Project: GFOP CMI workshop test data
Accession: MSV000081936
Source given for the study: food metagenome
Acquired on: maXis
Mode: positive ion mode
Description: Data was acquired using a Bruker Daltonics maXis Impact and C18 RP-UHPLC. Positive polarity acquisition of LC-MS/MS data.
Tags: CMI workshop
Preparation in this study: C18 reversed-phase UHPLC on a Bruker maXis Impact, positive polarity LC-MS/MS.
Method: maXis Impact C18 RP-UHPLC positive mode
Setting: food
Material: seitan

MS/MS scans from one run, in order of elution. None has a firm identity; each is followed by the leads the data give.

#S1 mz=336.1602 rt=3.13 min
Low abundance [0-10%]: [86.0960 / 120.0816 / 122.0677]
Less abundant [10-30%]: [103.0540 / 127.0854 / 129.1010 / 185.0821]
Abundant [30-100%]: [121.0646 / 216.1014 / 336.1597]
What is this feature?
Fragments with one fitting formula: 121.0646 C8H9O+, 103.0540 C8H7+, 86.0960 C5H12N+. Formula: undetermined. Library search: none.

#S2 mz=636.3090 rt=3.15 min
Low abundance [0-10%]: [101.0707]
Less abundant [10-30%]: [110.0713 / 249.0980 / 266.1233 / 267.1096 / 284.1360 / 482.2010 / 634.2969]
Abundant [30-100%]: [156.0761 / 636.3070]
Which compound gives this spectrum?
Fragments with one fitting formula: 156.0761 C6H10N3O2+, 110.0713 C5H8N3+, 101.0707 C4H9N2O+. Often a marker: 110.0713 (histidine immonium); isomers are possible. Formula: undetermined. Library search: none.

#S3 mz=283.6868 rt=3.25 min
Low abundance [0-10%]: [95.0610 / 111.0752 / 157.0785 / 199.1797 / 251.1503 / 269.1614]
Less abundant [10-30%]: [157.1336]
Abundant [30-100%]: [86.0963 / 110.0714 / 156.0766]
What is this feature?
Formula: undetermined. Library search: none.
